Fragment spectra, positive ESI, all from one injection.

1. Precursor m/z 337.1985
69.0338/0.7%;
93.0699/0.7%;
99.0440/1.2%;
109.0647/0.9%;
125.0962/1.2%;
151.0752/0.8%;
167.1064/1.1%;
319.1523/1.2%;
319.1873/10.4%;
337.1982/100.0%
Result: Ion formula probably C17H30NaO5+. Retention 178 s.
Assigned peaks: 337.1982: C17H30NaO5+ (precursor); 319.1873: C17H28NaO4+ loss of H2O; 167.1064: C10H15O2+ loss of C7H15NaO3; 151.0752: C9H11O2+ loss of C8H19NaO3; 125.0962: C8H13O+; 109.0647: C7H9O+; 99.0440: C5H7O2+; 93.0699: C7H9+; 69.0338: C4H5O+

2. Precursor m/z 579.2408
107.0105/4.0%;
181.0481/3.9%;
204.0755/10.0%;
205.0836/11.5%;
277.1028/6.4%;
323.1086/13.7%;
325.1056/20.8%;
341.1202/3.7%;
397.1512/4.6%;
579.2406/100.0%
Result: Ion formula probably C27H40NaO12+. A better scan would help confirm this. Retention 178 s.
Assigned peaks: 579.2406: C27H40NaO12+ (precursor); 341.1202: C14H22NaO8+; 325.1056: C17H18NaO5+; 205.0836: C10H14NaO3+; 204.0755: C10H13NaO3+•; 107.0105: C4H4NaO2+

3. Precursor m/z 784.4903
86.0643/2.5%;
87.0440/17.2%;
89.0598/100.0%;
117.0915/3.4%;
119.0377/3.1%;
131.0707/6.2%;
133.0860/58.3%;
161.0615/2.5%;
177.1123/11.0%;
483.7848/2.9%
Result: [M+NH4]+ of C34H70O18, probably HO-PEG17-OH, OCCOCCOCCOCCOCCOCCOCCOCCOCCOCCOCCOCCOCCOCCOCCOCCOCCO. Class: Organooxygen compounds. Retention 181 s.
Possible structures for C34H70O18 [M+NH4]+ (probability): HO-PEG17-OH, OCCOCCOCCOCCOCCOCCOCCOCCOCCOCCOCCOCCOCCOCCOCCOCCOCCO: 87%; other: 13%
Assigned peaks: 177.1123: C8H17O4+ (piece *CCOCCOCCOCCO); 133.0860: C6H13O3+ (piece *CCOCCOCCO); 131.0707: C6H11O3+; 89.0598: C4H9O2+ (piece *CCOCCO); 87.0440: C4H7O2+

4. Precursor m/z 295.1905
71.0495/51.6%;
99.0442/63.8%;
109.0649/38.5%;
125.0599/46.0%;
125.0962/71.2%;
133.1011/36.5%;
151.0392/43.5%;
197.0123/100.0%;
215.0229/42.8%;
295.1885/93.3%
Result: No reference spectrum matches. No formula scored well. Low-mass fragments fit 133.1011 C10H13+, 125.0962 C8H13O+, 125.0599 C7H9O2+, 109.0649 C7H9O+, 99.0442 C5H7O2+, 71.0495 C4H7O+. Retention 181 s.

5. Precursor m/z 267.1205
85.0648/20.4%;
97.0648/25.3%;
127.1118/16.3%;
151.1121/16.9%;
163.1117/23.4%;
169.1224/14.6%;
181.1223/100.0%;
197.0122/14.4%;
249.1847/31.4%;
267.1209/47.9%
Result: Likely formula C12H20O5 ([M+Na]+, ion C12H20NaO5+). A better scan would help confirm this. Retention 182 s.
Assigned peaks: 267.1209: C12H20NaO5+ (precursor); 181.1223: C11H17O2+ loss of CH3NaO3; 169.1224: C10H17O2+ loss of C2H3NaO3; 163.1117: C11H15O+ loss of CH5NaO4; 151.1121: C10H15O+ loss of C2H5NaO4; 127.1118: C8H15O+ loss of C4H5NaO4; 97.0648: C6H9O+ loss of C6H11NaO4; 85.0648: C5H9O+ loss of C7H11NaO4

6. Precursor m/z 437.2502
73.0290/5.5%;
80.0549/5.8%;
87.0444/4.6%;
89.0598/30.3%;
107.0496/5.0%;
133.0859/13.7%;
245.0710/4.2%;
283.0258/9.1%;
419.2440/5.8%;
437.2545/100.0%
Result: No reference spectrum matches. No formula scored well. Low-mass fragments fit 133.0859 C6H13O3+, 107.0496 C7H7O+, 89.0598 C4H9O2+, 87.0444 C4H7O2+. Commonly read as 133.0859 (polyethylene glycol unit), 89.0598 (polyethylene glycol unit), though other structures fit. Retention 183 s.

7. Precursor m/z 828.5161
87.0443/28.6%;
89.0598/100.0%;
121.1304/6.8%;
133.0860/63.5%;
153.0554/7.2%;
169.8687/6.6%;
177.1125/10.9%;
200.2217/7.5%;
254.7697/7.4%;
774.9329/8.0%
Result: Tentatively OCCOCCOCCOCCOCCOCCOCCOCCOCCOCCOCCOCCOCCOCCOCCOCCOCCOCCO (C36H74O19, [M+NH4]+). Class: Organooxygen compounds. Retention 184 s.
Possible structures for C36H74O19 [M+NH4]+ (probability): OCCOCCOCCOCCOCCOCCOCCOCCOCCOCCOCCOCCOCCOCCOCCOCCOCCOCCO: 68%; other: 32%
Assigned peaks: 177.1125: C8H17O4+; 153.0554: C8H9O3+; 133.0860: C6H13O3+; 89.0598: C4H9O2+; 87.0443: C4H7O2+

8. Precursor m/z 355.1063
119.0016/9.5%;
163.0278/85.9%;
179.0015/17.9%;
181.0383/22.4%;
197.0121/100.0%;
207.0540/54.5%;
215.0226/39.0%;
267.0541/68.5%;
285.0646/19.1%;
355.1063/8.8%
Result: Likely metal adduct ion. Retention 184 s.

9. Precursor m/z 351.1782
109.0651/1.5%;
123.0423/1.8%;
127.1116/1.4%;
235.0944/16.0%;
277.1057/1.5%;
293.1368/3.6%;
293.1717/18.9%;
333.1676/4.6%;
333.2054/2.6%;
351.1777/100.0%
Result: Ion formula probably C17H28NaO6+. A better scan would help confirm this. Retention 185 s.
Assigned peaks: 351.1777: C17H28NaO6+ (precursor); 333.1676: C17H26NaO5+ loss of H2O; 293.1717: C15H26NaO4+ loss of C2H2O2; 293.1368: C14H22NaO5+ loss of C3H6O; 235.0944: C11H16NaO4+ loss of C6H12O2; 127.1116: C8H15O+; 123.0423: C5H8NaO2+; 109.0651: C7H9O+

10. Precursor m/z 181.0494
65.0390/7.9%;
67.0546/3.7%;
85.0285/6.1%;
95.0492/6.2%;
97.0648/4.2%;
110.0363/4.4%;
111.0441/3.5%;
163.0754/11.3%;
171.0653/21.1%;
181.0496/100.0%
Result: Tentatively Syringic acid, COc1cc(C(=O)O)cc(OC)c1O (C9H10O5, [M+H-H2O]+). Retention 186 s.
Possible structures for C9H10O5 [M+H-H2O]+ (probability): Syringic acid, COc1cc(C(=O)O)cc(OC)c1O: 56%; 3-Hydroxy-4,5-dimethoxybenzoic acid, COc1cc(C(=O)O)cc(O)c1OC: 5%; other: 39%
Assigned peaks: 181.0496: C9H9O4+ (precursor); 111.0441: C6H7O2+ loss of C3H2O2; 110.0363: C6H6O2+•; 97.0648: C6H9O+ loss of C3O3; 95.0492: C6H7O+ loss of C3H2O3; 85.0285: C4H5O2+ loss of C5H4O2; 67.0546: C5H7+ loss of C4H2O4; 65.0390: C5H5+ loss of C4H4O4

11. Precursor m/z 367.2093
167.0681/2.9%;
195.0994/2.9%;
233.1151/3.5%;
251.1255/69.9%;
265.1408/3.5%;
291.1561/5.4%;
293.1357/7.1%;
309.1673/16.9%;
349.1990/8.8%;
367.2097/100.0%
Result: Likely formula C18H32O6 ([M+Na]+, ion C18H32NaO6+). Retention 187 s.
Assigned peaks: 367.2097: C18H32NaO6+ (precursor); 349.1990: C18H30NaO5+ loss of H2O; 309.1673: C15H26NaO5+ loss of C3H6O; 293.1357: C14H22NaO5+ loss of C4H10O; 291.1561: C15H24NaO4+ loss of C3H8O2; 265.1408: C13H22NaO4+ loss of C5H10O2; 251.1255: C12H20NaO4+ loss of C6H12O2; 233.1151: C12H18NaO3+ loss of C6H14O3; 195.0994: C9H16NaO3+ loss of C9H16O3; 167.0681: C7H12NaO3+

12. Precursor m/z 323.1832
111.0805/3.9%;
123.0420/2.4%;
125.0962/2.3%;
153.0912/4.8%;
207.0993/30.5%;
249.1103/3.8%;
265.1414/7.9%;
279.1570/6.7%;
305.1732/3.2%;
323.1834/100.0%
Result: Ion formula probably C16H28NaO5+. This ion alone may not settle the call. Retention 188 s.
Assigned peaks: 323.1834: C16H28NaO5+ (precursor); 305.1732: C16H26NaO4+ loss of H2O; 279.1570: C14H24NaO4+ loss of C2H4O; 265.1414: C13H22NaO4+ loss of C3H6O; 249.1103: C12H18NaO4+ loss of C4H10O; 207.0993: C10H16NaO3+ loss of C6H12O2; 153.0912: C9H13O2+ loss of C7H15NaO3; 125.0962: C8H13O+ loss of C8H15NaO4; 123.0420: C5H8NaO2+; 111.0805: C7H11O+

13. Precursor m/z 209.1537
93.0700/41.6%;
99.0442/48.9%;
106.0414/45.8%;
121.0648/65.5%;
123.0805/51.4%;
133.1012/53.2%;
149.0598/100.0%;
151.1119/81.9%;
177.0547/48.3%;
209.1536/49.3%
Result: Likely formula C13H20O2 ([M+H]+, ion C13H21O2+). Retention 190 s.
Assigned peaks: 209.1536: C13H21O2+ (precursor); 151.1119: C10H15O+ loss of C3H6O; 133.1012: C10H13+ loss of C3H8O2; 123.0805: C8H11O+ loss of C5H10O; 121.0648: C8H9O+ loss of C5H12O; 106.0414: C7H6O+•; 99.0442: C5H7O2+ loss of C8H14; 93.0700: C7H9+ loss of C6H12O2

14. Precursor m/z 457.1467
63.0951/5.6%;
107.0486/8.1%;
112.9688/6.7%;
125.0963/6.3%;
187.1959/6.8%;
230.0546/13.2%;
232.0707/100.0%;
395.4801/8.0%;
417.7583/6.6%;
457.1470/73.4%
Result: Ion formula probably C22H26NaO9+. Retention 191 s.
Assigned peaks: 457.1470: C22H26NaO9+ (precursor); 232.0707: C11H13NaO4+•; 230.0546: C11H11NaO4+•; 125.0963: C8H13O+; 107.0486: C7H7O+

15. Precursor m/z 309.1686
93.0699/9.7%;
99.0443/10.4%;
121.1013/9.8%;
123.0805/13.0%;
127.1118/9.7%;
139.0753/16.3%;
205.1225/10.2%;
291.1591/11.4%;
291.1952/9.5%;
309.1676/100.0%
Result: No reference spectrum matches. Candidate ion formulas, none certain: C17H25O5+, score 0.81. If C17H25O5+: assigned ions: 291.1591 C17H23O4+, 205.1225 C13H17O2+, 139.0753 C8H11O2+, 127.1118 C8H15O+, 123.0805 C8H11O+, 121.1013 C9H13+, 99.0443 C5H7O2+, 93.0699 C7H9+. Precursor loses H2O to 291.1591. Retention 192 s.

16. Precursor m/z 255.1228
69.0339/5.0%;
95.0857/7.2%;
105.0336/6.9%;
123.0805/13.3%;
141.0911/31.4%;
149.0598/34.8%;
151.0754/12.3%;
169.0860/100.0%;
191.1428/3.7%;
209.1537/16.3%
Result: Likely formula C13H18O5 ([M+H]+, ion C13H19O5+). Retention 193 s.
Assigned peaks: 169.0860: C9H13O3+ loss of C4H6O2; 151.0754: C9H11O2+ loss of C4H8O3; 149.0598: C9H9O2+ loss of C4H10O3; 141.0911: C8H13O2+ loss of C5H6O3; 123.0805: C8H11O+ loss of C5H8O4; 105.0336: C7H5O+ loss of C6H14O4; 95.0857: C7H11+ loss of C6H8O5; 69.0339: C4H5O+ loss of C9H14O4

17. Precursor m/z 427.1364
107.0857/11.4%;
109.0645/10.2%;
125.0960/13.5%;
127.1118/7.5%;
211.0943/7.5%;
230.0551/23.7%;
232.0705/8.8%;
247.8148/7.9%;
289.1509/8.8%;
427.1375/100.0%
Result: Ion formula probably C21H24NaO8+. Retention 193 s.
Assigned peaks: 427.1375: C21H24NaO8+ (precursor); 232.0705: C11H13NaO4+•; 230.0551: C11H11NaO4+•; 211.0943: C9H16NaO4+; 127.1118: C8H15O+; 125.0960: C8H13O+; 109.0645: C7H9O+; 107.0857: C8H11+

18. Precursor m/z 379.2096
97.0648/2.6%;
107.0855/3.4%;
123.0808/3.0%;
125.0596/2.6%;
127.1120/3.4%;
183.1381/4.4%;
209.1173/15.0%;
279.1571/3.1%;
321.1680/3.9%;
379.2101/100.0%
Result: Ion formula probably C20H28N4NaO2+. Retention 193 s.
Possible structures for C20H28N4O2 [M+Na]+ (probability): Ab-chminaca, CC(C)C(NC(=O)c1nn(CC2CCCCC2)c2ccccc12)C(N)=O: 47%; other: 53%
Assigned peaks: 379.2101: C20H28N4NaO2+ (precursor); 321.1680: C17H22N4NaO+ loss of C3H6O; 279.1571: C15H20N4Na+ loss of C5H8O2; 209.1173: C13H16NNa+•; 183.1381: C11H19O2+ loss of C9H9N4Na; 127.1120: C8H15O+; 125.0596: C7H9O2+; 123.0808: C8H11O+; 107.0855: C8H11+; 97.0648: C6H9O+

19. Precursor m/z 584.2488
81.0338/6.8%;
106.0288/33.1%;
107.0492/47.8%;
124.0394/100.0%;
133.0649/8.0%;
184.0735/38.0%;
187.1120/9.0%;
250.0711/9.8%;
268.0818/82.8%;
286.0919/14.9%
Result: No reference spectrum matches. Candidate ion formulas, none certain: C31H38NO10+, score 0.81. If C31H38NO10+: fragment formulas: 286.0919 C12H16NO7+, 268.0818 C12H14NO6+, 250.0711 C12H12NO5+, 187.1120 C13H15O+, 133.0649 C9H9O+, 124.0394 C6H6NO2+, 107.0492 C7H7O+, 106.0288 C6H4NO+, 81.0338 C5H5O+. Retention 195 s.

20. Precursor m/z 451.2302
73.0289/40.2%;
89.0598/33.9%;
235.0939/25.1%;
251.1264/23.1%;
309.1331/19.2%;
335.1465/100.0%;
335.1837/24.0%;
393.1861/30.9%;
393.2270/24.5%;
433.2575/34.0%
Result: Ion formula probably C22H36NaO8+. Retention 197 s.
Assigned peaks: 393.2270: C22H33O6+ loss of H3NaO2; 335.1837: C17H28NaO5+ loss of C5H8O3; 335.1465: C16H24NaO6+ loss of C6H12O2; 309.1331: C16H21O6+ loss of C6H15NaO2; 235.0939: C11H16NaO4+; 89.0598: C4H9O2+; 73.0289: C3H5O2+

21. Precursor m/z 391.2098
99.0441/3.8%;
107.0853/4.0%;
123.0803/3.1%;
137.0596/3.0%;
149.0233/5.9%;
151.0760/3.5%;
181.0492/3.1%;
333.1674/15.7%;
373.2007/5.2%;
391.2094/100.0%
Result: Ion formula probably C20H32NaO6+. A better scan would help confirm this. Retention 198 s.
Assigned peaks: 391.2094: C20H32NaO6+ (precursor); 333.1674: C17H26NaO5+ loss of C3H6O; 181.0492: C9H9O4+; 151.0760: C9H11O2+; 149.0233: C8H5O3+; 137.0596: C8H9O2+; 123.0803: C8H11O+; 107.0853: C8H11+; 99.0441: C5H7O2+

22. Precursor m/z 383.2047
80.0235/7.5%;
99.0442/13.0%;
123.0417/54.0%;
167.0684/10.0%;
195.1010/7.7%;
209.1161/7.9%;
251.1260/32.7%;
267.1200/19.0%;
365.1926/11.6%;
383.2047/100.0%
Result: Ion formula probably C18H32NaO7+. Retention 198 s.
Assigned peaks: 383.2047: C18H32NaO7+ (precursor); 365.1926: C18H30NaO6+ loss of H2O; 267.1200: C12H20NaO5+ loss of C6H12O2; 251.1260: C12H20NaO4+ loss of C6H12O3; 195.1010: C11H15O3+ loss of C7H17NaO4; 167.0684: C7H12NaO3+; 123.0417: C5H8NaO2+; 99.0442: C5H7O2+

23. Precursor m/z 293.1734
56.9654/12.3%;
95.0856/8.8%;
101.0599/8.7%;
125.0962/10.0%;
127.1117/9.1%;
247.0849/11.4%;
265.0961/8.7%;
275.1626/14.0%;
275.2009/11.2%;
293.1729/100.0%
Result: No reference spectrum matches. No formula scored well. Precursor loses H2O to 275.1626. Low-mass fragments fit 127.1117 C8H15O+, 125.0962 C8H13O+, 101.0599 C5H9O2+, 95.0856 C7H11+. Retention 199 s.

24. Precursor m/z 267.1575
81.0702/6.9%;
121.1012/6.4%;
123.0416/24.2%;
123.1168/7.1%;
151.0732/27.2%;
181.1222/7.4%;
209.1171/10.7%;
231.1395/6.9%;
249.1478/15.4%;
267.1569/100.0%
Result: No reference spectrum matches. No formula scored well. Precursor loses H2O to 249.1478. Low-mass fragments fit 123.1168 C9H15+, 121.1012 C9H13+, 81.0702 C6H9+. Retention 199 s.

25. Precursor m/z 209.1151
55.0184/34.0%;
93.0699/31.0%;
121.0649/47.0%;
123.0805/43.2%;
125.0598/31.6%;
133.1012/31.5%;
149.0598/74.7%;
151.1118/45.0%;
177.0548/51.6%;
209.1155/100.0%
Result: Ion formula probably C10H18NaO3+. The call may need more than this one scan. Retention 200 s.
Assigned peaks: 209.1155: C10H18NaO3+ (precursor); 151.1118: C10H15O+ loss of H3NaO2; 133.1012: C10H13+ loss of H5NaO3; 125.0598: C7H9O2+ loss of C3H9NaO; 123.0805: C8H11O+ loss of C2H7NaO2; 121.0649: C8H9O+ loss of C2H9NaO2; 93.0699: C7H9+ loss of C3H9NaO3; 55.0184: C3H3O+ loss of C7H15NaO2

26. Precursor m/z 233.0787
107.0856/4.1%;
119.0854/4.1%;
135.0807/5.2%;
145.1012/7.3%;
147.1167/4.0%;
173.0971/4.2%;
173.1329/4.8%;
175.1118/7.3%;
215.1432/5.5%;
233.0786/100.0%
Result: Ion formula probably C11H14NaO4+. Retention 200 s.
Assigned peaks: 233.0786: C11H14NaO4+ (precursor); 135.0807: C9H11O+ loss of C2H3NaO3; 119.0854: C9H11+ loss of C2H3NaO4; 107.0856: C8H11+ loss of C3H3NaO4

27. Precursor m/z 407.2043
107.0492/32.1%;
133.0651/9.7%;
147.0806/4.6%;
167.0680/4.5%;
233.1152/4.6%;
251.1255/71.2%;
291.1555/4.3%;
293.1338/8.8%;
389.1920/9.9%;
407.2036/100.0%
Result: Ion formula probably C20H32NaO7+. Retention 202 s.
Assigned peaks: 407.2036: C20H32NaO7+ (precursor); 251.1255: C12H20NaO4+ loss of C8H12O3; 233.1152: C12H18NaO3+ loss of C8H14O4; 167.0680: C7H12NaO3+; 147.0806: C10H11O+; 133.0651: C9H9O+; 107.0492: C7H7O+

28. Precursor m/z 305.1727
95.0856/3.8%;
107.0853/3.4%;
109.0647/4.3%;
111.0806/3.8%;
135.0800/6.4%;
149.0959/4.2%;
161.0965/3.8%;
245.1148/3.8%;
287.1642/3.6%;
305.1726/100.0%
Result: Ion formula probably C16H26NaO4+. A better scan would help confirm this. Retention 207 s.
Assigned peaks: 305.1726: C16H26NaO4+ (precursor); 245.1148: C13H18NaO3+ loss of C3H8O; 161.0965: C11H13O+ loss of C5H13NaO3; 149.0959: C10H13O+ loss of C6H13NaO3; 135.0800: C9H11O+ loss of C7H15NaO3; 111.0806: C7H11O+ loss of C9H15NaO3; 109.0647: C7H9O+ loss of C9H17NaO3; 107.0853: C8H11+ loss of C8H15NaO4; 95.0856: C7H11+

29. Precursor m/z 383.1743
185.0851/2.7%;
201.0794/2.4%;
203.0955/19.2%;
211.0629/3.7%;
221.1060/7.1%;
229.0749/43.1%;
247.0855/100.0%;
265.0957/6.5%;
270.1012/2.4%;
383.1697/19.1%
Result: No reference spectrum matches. Candidate ion formulas, none certain: C17H27N4O4S+, score 0.31. Retention 208 s.

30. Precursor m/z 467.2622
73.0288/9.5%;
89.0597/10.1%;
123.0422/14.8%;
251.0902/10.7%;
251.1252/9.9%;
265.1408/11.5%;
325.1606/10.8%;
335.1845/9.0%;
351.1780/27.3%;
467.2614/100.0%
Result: Likely formula C23H40O8 ([M+Na]+, ion C23H40NaO8+). A better scan would help confirm this. Retention 209 s.
Assigned peaks: 467.2614: C23H40NaO8+ (precursor); 351.1780: C17H28NaO6+ loss of C6H12O2; 265.1408: C13H22NaO4+; 251.1252: C12H20NaO4+; 123.0422: C5H8NaO2+; 89.0597: C4H9O2+; 73.0288: C3H5O2+

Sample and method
Source: Homo sapiens
Acquired on: Q Exactive
Run details: method: C18 reverse phase, positive ESI, Q Exactive; treatment: bacteriophage therapy with antibiotics; time: day 9; extract: ethanol-water (1:1); material: nasal cavity swab; clinical group: Staphylococcus aureus device infection
Title: Bacteriophage
Accession: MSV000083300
